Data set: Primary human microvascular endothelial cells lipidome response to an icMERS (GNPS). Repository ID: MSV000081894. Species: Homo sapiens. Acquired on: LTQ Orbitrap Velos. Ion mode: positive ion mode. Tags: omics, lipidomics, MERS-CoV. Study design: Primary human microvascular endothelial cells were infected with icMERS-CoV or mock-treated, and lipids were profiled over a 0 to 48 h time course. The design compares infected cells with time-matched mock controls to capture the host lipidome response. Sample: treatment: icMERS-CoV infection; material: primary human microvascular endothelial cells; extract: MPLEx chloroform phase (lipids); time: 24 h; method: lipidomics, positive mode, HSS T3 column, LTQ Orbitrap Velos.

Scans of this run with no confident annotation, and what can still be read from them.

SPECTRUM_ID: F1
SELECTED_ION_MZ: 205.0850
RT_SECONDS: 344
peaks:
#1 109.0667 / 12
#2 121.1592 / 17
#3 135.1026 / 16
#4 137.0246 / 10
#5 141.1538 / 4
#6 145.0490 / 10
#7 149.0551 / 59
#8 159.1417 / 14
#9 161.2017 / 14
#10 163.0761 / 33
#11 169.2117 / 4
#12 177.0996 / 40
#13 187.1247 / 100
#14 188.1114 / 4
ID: Best ion formula, uncertain: C12H13O3+. A better scan would help confirm this. Much of the strong signal is not assigned to this ion.

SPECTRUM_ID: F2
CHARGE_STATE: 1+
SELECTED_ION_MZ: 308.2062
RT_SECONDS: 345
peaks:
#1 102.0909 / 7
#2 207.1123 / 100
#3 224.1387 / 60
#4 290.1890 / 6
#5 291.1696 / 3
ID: Low-mass fragments fit 102.0909 C5H12NO+.

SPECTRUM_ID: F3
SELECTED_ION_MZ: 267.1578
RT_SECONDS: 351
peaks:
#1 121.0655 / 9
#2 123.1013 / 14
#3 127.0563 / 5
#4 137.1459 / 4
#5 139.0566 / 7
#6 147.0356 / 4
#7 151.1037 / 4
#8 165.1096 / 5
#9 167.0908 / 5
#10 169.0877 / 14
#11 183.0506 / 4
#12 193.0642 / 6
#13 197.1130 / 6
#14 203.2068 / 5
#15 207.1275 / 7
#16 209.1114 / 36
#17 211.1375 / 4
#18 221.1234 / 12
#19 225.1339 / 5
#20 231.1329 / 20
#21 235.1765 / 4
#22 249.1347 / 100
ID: Ion formula C15H23O4+; adduct and structure open. A better scan would help confirm this. Much of the strong signal is not assigned to this ion.

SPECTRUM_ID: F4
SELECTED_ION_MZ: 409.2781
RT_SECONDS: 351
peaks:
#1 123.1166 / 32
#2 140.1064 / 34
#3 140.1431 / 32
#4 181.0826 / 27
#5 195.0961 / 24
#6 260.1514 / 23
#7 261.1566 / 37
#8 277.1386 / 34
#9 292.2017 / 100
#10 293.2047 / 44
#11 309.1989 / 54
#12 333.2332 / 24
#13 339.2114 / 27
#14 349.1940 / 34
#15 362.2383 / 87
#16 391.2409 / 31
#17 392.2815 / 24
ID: Low-mass fragments fit 140.1431 C9H18N+, 140.1064 C8H14NO+, 123.1166 C9H15+.

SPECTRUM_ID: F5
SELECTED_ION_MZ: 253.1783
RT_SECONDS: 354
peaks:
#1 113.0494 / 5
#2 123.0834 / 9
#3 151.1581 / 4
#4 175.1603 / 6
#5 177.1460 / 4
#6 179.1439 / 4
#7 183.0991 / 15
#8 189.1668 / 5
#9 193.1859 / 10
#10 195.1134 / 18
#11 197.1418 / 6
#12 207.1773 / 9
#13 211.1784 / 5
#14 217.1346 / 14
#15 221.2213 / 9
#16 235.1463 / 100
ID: Ion formula C15H25O3+; adduct and structure open. A better scan would help confirm this. Much of the strong signal is not assigned to this ion.

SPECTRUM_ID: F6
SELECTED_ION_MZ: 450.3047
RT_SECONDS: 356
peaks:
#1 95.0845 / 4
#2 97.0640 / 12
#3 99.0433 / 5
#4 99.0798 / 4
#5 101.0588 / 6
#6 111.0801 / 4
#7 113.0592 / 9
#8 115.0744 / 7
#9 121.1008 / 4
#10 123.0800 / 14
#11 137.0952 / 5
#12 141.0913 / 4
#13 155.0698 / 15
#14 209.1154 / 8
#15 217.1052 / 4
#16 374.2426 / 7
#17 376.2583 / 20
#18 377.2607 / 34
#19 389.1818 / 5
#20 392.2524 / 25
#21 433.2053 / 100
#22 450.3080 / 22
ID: Low-mass fragments fit 155.0698 C8H11O3+, 123.0800 C8H11O+, 113.0592 C6H9O2+.

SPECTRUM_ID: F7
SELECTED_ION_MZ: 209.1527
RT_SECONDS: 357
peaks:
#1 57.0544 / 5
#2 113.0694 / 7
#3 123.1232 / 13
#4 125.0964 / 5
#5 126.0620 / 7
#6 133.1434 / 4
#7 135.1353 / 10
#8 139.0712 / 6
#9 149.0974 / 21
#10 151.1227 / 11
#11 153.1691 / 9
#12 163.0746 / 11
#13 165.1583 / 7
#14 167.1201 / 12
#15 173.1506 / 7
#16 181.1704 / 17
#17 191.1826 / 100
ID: Ion formula C13H21O2+; adduct and structure open. A better scan would help confirm this. Much of the strong signal is not assigned to this ion.

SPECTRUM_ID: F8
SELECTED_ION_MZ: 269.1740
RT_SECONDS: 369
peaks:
#1 95.0849 / 13 = C7H11+ (loss of C8H14O4)
#2 109.1007 / 31 = C8H13+ (loss of C7H12O4)
#3 113.0592 / 14 = C6H9O2+ (loss of C9H16O2)
#4 121.1006 / 13 = C9H13+ (loss of C6H12O4)
#5 123.0799 / 28 = C8H11O+ (loss of C7H14O3)
#6 123.1163 / 44 = C9H15+ (loss of C6H10O4)
#7 135.0798 / 12 = C9H11O+ (loss of C6H14O3)
#8 137.0957 / 28 = C9H13O+ (loss of C6H12O3)
#9 138.1273 / 19
#10 139.0751 / 13 = C8H11O2+ (loss of C7H14O2)
#11 149.1321 / 12 = C11H17+ (loss of C4H8O4)
#12 151.1474 / 15 = C11H19+ (loss of C4H6O4)
#13 163.1471 / 10 = C12H19+ (loss of C3H6O4)
#14 180.1018 / 15
#15 191.1426 / 14 = C13H19O+ (loss of C2H6O3)
#16 193.1581 / 13 = C13H21O+ (loss of C2H4O3)
#17 195.1373 / 100 = C12H19O2+ (loss of C3H6O2)
#18 209.1531 / 19 = C13H21O2+ (loss of C2H4O2)
#19 223.1689 / 16 = C14H23O2+ (loss of CH2O2)
#20 233.1513 / 46
#21 251.1634 / 17 = C15H23O3+ (loss of H2O)
#22 251.1993 / 19
ID: Ion C15H25O4+, likely [M+H]+ of C15H24O4; structure open. Estimated probability 0.73.

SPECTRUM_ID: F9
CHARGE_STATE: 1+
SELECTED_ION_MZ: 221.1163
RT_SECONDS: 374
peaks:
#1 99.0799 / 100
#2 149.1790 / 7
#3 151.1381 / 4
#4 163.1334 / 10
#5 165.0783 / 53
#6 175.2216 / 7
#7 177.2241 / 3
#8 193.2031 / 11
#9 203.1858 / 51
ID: Ion C13H17O3+, likely [M+H]+ of C13H16O3; structure open.

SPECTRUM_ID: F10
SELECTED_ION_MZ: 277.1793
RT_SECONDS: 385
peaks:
#1 109.1008 / 5 = C8H13+ (loss of C9H12O3)
#2 149.0594 / 12 = C9H9O2+ (loss of C8H16O)
#3 155.1064 / 3
#4 165.0542 / 18 = C9H9O3+ (loss of C8H16)
#5 193.1222 / 6 = C12H17O2+ (loss of C5H8O)
#6 203.1179 / 4
#7 221.1168 / 100 = C13H17O3+ (loss of C4H8)
#8 259.1659 / 4
ID: Ion C17H25O3+, likely [M+H]+ of C17H24O3; structure open. Estimated probability 0.79.

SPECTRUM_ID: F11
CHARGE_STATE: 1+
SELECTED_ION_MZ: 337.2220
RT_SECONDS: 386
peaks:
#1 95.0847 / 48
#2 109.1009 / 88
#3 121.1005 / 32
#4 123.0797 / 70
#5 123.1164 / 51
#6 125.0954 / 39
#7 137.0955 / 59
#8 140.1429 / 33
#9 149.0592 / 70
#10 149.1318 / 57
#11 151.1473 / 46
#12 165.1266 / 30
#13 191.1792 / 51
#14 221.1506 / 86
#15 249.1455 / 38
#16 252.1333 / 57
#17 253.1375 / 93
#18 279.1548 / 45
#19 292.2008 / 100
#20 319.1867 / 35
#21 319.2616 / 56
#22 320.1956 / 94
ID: Neutral losses: NH3 to 320.1956, CH3NO to 292.2008. Low-mass fragments fit 140.1429 C9H18N+, 137.0955 C9H13O+, 125.0954 C8H13O+, 123.1164 C9H15+, 123.0797 C8H11O+, 121.1005 C9H13+, 109.1009 C8H13+, 95.0847 C7H11+.

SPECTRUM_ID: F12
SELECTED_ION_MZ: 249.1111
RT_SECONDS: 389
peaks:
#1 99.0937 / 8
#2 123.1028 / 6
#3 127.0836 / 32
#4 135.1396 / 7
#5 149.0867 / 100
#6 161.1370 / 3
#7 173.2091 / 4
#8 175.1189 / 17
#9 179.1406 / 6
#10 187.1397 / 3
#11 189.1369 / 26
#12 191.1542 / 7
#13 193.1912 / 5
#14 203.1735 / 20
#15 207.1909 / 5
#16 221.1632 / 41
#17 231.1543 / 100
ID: Ion formula C14H17O4+; adduct and structure open. A better scan would help confirm this. Much of the strong signal is not assigned to this ion.

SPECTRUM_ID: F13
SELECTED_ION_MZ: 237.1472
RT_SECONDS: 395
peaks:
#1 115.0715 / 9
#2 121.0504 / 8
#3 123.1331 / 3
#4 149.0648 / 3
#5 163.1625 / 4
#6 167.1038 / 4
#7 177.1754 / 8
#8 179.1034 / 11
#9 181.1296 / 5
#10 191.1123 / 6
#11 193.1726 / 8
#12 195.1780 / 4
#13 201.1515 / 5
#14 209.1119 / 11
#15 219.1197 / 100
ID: Ion formula C14H21O3+; adduct and structure open. A better scan would help confirm this. Much of the strong signal is not assigned to this ion.

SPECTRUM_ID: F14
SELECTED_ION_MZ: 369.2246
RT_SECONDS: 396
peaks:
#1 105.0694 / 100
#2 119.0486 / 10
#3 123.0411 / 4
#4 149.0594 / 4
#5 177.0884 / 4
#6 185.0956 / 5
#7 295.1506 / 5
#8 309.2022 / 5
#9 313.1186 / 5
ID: Low-mass fragments fit 105.0694 C8H9+. Ranked ion formulas (unconfirmed): C20H33O6+ (score 0.42, explains 53%).

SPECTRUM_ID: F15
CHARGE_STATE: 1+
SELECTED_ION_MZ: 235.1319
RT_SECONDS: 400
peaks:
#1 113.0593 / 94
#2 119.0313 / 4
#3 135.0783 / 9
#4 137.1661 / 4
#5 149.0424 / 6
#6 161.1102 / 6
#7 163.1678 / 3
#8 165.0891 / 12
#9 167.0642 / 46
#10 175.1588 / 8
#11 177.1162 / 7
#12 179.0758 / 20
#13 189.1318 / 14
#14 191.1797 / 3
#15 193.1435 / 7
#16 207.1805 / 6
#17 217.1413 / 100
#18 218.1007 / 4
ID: Ion formula C14H19O3+; adduct and structure open. A better scan would help confirm this. Much of the strong signal is not assigned to this ion.

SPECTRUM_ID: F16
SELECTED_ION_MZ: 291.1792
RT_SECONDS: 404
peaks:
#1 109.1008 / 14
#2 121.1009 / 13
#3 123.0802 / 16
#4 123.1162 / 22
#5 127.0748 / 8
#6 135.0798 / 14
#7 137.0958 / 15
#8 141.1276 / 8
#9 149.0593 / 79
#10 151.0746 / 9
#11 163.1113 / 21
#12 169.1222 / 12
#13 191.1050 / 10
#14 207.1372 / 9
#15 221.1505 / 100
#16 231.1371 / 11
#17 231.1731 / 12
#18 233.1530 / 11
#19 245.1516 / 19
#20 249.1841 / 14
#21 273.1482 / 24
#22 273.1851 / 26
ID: Best ion formula, uncertain: C14H27O6+. This spectrum alone may not be enough to confirm it.

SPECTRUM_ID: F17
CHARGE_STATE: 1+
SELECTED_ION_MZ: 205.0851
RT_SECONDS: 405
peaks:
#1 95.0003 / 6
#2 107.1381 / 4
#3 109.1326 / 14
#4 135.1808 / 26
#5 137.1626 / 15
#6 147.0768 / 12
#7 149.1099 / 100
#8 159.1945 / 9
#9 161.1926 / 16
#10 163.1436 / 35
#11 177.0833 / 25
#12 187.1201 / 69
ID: Best ion formula, uncertain: C12H13O3+. A better scan would help confirm this. Much of the strong signal is not assigned to this ion.

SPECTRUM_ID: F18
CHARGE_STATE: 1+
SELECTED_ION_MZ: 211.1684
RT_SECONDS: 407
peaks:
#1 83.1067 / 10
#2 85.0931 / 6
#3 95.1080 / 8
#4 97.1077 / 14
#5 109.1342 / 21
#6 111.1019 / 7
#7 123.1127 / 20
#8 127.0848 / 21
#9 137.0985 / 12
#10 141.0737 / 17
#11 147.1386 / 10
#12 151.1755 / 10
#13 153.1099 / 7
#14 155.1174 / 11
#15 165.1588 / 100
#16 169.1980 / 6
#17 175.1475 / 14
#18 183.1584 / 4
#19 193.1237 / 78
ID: Best ion formula, uncertain: C13H23O2+. Much of the strong signal is not assigned to this ion.

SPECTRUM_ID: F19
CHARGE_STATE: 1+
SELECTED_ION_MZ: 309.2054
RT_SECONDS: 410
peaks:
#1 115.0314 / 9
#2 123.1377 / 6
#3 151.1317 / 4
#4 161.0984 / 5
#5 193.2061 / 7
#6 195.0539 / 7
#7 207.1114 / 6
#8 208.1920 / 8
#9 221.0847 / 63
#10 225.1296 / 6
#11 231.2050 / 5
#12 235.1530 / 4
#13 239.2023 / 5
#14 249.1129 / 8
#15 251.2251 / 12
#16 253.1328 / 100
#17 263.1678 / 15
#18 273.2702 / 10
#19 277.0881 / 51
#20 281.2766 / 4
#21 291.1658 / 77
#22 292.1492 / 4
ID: Ion formula C18H29O4+; adduct and structure open. A better scan would help confirm this. Much of the strong signal is not assigned to this ion.

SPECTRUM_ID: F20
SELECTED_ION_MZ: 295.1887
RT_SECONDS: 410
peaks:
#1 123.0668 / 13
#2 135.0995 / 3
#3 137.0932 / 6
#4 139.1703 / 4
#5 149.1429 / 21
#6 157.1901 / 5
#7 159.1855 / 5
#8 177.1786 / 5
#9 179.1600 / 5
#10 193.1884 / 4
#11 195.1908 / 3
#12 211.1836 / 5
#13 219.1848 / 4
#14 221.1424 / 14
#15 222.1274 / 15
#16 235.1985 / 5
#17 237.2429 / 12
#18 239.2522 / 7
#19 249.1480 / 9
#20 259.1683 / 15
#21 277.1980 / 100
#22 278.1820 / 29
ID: Ion formula C17H27O4+; adduct and structure open. A better scan would help confirm this. Much of the strong signal is not assigned to this ion.

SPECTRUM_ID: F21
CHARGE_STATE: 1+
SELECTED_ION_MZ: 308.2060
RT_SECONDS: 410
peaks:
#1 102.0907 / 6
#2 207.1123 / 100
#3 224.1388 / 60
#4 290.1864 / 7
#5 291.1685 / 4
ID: Low-mass fragments fit 102.0907 C5H12NO+.

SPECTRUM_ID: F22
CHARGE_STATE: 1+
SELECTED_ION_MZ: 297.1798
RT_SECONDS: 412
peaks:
#1 95.0851 / 4
#2 102.0908 / 44 = C5H12NO+ (loss of C10H13NO3)
#3 109.1007 / 12 = C8H13+ (loss of C7H12N2O4)
#4 112.0389 / 13 = C5H6NO2+ (loss of C10H19NO2)
#5 123.1165 / 12 = C9H15+ (loss of C6H10N2O4)
#6 137.0957 / 5 = C9H13O+ (loss of C6H12N2O3)
#7 139.1114 / 4
#8 140.1429 / 10 = C9H18N+ (loss of C6H7NO4)
#9 149.1322 / 6 = C11H17+ (loss of C4H8N2O4)
#10 152.1068 / 5 = C9H14NO+ (loss of C6H11NO3)
#11 165.0880 / 13
#12 169.1331 / 4 = C9H17N2O+ (loss of C6H8O3)
#13 175.0750 / 8
#14 195.0995 / 28
#15 196.0964 / 100 = C10H14NO3+ (loss of C5H11NO)
#16 224.2003 / 7
#17 227.1246 / 13
#18 233.2261 / 4
#19 253.1904 / 51 = C14H25N2O2+ (loss of CO2)
#20 261.2208 / 5
#21 279.2310 / 30
#22 280.2624 / 7
ID: Best ion formula, uncertain: C15H25N2O4+. A better scan would help confirm this. Estimated probability 0.73.
